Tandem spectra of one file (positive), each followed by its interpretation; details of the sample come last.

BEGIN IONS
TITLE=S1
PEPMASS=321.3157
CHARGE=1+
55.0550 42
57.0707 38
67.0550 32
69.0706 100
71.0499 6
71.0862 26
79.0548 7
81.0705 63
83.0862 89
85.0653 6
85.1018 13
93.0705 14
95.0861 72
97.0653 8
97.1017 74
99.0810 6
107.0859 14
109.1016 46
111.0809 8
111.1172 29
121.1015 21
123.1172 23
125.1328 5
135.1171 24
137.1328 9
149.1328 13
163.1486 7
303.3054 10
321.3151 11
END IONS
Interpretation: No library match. No confident formula. By mass alone: 163.1486 C12H19+, 149.1328 C11H17+, 137.1328 C10H17+, 125.1328 C9H17+, 123.1172 C9H15+, 111.1172 C8H15+, 111.0809 C7H11O+, 109.1016 C8H13+, 107.0859 C8H11+, 99.0810 C6H11O+, 97.1017 C7H13+, 97.0653 C6H9O+, 95.0861 C7H11+, 93.0705 C7H9+, 85.1018 C6H13+, 85.0653 C5H9O+, 83.0862 C6H11+, 81.0705 C6H9+, 79.0548 C6H7+. RT = 504 s

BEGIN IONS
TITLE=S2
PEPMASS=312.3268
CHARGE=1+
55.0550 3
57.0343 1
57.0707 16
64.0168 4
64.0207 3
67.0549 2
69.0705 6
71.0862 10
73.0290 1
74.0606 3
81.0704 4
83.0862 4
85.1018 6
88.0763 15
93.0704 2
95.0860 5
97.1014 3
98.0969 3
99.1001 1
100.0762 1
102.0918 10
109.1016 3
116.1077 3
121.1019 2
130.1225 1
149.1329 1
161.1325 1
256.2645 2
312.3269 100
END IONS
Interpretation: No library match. No confident formula. By mass alone: 130.1225 C7H16NO+, 116.1077 C6H14NO+, 109.1016 C8H13+, 102.0918 C5H12NO+, 100.0762 C5H10NO+, 98.0969 C6H12N+, 97.1014 C7H13+, 95.0860 C7H11+, 93.0704 C7H9+, 88.0763 C4H10NO+, 85.1018 C6H13+, 81.0704 C6H9+, 74.0606 C3H8NO+, 73.0290 C3H5O2+, 67.0549 C5H7+. RT = 504 s

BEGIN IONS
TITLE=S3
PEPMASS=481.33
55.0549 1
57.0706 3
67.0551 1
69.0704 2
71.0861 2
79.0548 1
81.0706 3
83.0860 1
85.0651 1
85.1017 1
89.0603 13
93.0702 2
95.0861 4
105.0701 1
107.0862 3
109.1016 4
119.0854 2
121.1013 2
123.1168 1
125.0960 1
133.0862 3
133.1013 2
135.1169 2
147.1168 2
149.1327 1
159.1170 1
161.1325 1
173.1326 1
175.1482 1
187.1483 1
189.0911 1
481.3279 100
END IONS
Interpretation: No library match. No confident formula. By mass alone: 161.1325 C12H17+, 159.1170 C12H15+, 147.1168 C11H15+, 125.0960 C8H13O+, 123.1168 C9H15+, 119.0854 C9H11+, 109.1016 C8H13+, 95.0861 C7H11+, 93.0702 C7H9+, 89.0603 C4H9O2+, 85.1017 C6H13+, 83.0860 C6H11+, 71.0861 C5H11+, 69.0704 C5H9+. Commonly read as 89.0603 (polyethylene glycol unit), though other structures fit. RT = 505 s

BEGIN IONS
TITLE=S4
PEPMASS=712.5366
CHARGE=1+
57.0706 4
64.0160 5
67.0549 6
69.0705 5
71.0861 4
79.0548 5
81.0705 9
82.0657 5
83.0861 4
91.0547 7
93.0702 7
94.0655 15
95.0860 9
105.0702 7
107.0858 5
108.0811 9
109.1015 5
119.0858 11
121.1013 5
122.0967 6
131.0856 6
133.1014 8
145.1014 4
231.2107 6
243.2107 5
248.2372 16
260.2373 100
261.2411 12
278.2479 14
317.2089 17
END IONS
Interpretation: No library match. No confident formula. By mass alone: 131.0856 C10H11+, 122.0967 C8H12N+, 119.0858 C9H11+, 108.0811 C7H10N+, 105.0702 C8H9+, 95.0860 C7H11+, 94.0655 C6H8N+, 93.0702 C7H9+, 91.0547 C7H7+, 81.0705 C6H9+, 69.0705 C5H9+. RT = 513 s

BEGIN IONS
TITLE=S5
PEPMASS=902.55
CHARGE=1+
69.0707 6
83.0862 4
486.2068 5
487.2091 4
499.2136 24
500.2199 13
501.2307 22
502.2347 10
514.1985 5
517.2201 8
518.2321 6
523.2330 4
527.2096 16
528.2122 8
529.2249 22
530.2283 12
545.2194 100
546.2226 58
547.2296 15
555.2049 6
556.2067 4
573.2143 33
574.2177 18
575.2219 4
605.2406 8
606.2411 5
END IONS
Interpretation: Likely formula C55H72N4O7 ([M+H]+, ion C55H73N4O7+). What was isolated is the M+1 isotope of that ion. (p = 0.79). RT = 513 s

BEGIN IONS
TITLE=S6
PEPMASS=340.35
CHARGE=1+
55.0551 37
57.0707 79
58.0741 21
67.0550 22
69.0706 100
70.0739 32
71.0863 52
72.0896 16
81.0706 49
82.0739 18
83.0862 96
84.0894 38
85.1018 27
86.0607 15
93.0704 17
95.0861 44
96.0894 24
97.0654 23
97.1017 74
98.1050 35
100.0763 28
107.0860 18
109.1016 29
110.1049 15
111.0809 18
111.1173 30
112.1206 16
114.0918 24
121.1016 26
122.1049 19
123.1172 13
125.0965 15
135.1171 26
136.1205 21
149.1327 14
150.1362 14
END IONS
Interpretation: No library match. No confident formula. By mass alone: 125.0965 C8H13O+, 123.1172 C9H15+, 114.0918 C6H12NO+, 111.1173 C8H15+, 111.0809 C7H11O+, 109.1016 C8H13+, 107.0860 C8H11+, 100.0763 C5H10NO+, 97.1017 C7H13+, 97.0654 C6H9O+, 95.0861 C7H11+, 93.0704 C7H9+, 85.1018 C6H13+. RT = 504 s

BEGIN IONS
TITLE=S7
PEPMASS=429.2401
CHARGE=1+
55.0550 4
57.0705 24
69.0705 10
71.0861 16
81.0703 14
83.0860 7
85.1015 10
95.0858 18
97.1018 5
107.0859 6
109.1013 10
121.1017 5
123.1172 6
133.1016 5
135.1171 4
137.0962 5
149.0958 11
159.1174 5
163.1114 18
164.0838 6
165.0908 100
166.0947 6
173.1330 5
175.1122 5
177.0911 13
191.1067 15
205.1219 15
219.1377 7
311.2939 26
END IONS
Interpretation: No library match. No confident formula. By mass alone: 159.1174 C12H15+, 149.0958 C10H13O+, 123.1172 C9H15+, 109.1013 C8H13+, 107.0859 C8H11+, 95.0858 C7H11+, 85.1015 C6H13+, 83.0860 C6H11+, 81.0703 C6H9+, 71.0861 C5H11+, 69.0705 C5H9+. RT = 497 s

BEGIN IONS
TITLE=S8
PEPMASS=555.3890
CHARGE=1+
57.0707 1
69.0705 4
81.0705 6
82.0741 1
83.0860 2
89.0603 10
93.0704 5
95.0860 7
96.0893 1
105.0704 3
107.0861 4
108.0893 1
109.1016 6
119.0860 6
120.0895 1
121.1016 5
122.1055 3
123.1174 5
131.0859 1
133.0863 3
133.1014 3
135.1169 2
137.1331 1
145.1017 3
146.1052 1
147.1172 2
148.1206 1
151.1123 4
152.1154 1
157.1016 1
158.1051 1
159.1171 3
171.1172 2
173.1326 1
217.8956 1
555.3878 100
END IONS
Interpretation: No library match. No confident formula. By mass alone: 173.1326 C13H17+, 171.1172 C13H15+, 159.1171 C12H15+, 157.1016 C12H13+, 151.1123 C10H15O+, 147.1172 C11H15+, 145.1017 C11H13+, 137.1331 C10H17+, 131.0859 C10H11+, 123.1174 C9H15+, 119.0860 C9H11+, 109.1016 C8H13+, 107.0861 C8H11+, 105.0704 C8H9+, 95.0860 C7H11+, 93.0704 C7H9+, 89.0603 C4H9O2+, 83.0860 C6H11+, 81.0705 C6H9+. Commonly read as 89.0603 (polyethylene glycol unit), though other structures fit. RT = 510 s

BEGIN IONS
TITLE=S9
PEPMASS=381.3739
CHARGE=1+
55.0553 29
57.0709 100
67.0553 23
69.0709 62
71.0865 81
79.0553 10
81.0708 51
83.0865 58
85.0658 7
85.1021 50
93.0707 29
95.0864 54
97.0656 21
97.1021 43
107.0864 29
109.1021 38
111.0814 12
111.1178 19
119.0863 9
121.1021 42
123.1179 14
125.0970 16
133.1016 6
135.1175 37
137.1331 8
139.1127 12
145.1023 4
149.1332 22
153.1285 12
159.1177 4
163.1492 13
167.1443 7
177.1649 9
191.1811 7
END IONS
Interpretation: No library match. No confident formula. By mass alone: 137.1331 C10H17+. RT = 500 s

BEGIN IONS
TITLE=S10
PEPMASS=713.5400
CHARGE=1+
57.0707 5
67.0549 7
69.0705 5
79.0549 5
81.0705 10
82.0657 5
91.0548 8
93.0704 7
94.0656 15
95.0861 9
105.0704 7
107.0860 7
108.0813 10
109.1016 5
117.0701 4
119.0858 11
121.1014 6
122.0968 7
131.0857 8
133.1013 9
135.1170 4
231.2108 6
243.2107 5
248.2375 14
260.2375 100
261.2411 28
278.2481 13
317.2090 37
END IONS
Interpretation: A weak lead: HexCer 34:3;O3, C40H73NO9, [M+H]+. What was isolated is the M+1 isotope of that ion. (p = 0.65). RT = 514 s

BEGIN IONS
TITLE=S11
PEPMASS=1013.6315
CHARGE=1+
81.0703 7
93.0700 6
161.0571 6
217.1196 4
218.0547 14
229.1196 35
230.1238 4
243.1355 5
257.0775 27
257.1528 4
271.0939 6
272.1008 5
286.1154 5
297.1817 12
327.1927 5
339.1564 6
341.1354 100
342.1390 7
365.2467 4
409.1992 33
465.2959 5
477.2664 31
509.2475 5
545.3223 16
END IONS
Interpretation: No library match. No confident formula. By mass alone: 93.0700 C7H9+, 81.0703 C6H9+. RT = 497 s

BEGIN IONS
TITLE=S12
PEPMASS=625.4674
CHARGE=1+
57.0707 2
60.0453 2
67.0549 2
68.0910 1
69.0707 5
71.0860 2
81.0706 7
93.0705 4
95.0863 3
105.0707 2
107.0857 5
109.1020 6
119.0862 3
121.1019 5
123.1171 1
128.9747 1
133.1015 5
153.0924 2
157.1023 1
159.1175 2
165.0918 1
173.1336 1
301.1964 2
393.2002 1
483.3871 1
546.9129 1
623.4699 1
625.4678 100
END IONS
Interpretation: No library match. No confident formula. By mass alone: 165.0918 C10H13O2+, 159.1175 C12H15+, 123.1171 C9H15+, 119.0862 C9H11+, 107.0857 C8H11+, 93.0705 C7H9+, 71.0860 C5H11+. RT = 506 s

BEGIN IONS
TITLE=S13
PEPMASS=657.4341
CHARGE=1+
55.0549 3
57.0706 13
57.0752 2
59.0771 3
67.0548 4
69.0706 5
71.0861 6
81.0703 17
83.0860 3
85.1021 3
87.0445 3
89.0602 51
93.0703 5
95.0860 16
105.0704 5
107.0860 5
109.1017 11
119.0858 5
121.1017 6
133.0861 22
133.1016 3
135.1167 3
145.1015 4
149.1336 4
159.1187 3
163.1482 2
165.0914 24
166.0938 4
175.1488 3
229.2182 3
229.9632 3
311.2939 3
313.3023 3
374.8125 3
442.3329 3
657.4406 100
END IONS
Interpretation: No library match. No confident formula. By mass alone: 165.0914 C10H13O2+, 145.1015 C11H13+, 119.0858 C9H11+, 109.1017 C8H13+, 107.0860 C8H11+, 105.0704 C8H9+, 95.0860 C7H11+, 93.0703 C7H9+, 89.0602 C4H9O2+, 87.0445 C4H7O2+, 83.0860 C6H11+, 81.0703 C6H9+, 71.0861 C5H11+, 67.0548 C5H7+. Commonly read as 89.0602 (polyethylene glycol unit), though other structures fit. RT = 512 s

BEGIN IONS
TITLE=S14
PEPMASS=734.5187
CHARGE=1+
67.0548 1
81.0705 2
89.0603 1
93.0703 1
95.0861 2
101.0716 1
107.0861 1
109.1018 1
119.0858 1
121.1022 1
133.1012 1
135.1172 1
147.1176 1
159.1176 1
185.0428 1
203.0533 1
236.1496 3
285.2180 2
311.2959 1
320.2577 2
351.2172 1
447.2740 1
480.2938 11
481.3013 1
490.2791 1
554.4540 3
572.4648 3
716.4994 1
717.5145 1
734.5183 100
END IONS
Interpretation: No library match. No confident formula. By mass alone: 119.0858 C9H11+, 109.1018 C8H13+, 107.0861 C8H11+, 101.0716 C4H9N2O+, 95.0861 C7H11+, 93.0703 C7H9+, 89.0603 C4H9O2+, 81.0705 C6H9+, 67.0548 C5H7+. RT = 513 s

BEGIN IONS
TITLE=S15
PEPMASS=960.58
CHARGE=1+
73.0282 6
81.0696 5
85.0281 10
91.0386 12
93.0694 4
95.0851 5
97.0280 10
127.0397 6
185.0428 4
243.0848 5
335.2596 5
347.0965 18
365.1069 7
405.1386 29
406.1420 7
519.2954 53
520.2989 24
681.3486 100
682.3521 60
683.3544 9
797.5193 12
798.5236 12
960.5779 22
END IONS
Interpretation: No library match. No confident formula. By mass alone: 95.0851 C7H11+, 91.0386 C3H7O3+, 85.0281 C4H5O2+, 81.0696 C6H9+, 73.0282 C3H5O2+. RT = 507 s

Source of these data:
Source: Euphorbiaceae
Mass spectrometer: Q-Exactive Plus
Preparation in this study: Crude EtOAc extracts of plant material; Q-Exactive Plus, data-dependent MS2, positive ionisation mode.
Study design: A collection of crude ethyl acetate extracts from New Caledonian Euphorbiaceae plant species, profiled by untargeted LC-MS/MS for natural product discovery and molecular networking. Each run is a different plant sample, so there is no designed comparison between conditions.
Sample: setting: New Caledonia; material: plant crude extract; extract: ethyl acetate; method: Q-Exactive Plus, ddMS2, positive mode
Study: New Caledonian Euphorbiaceae part1
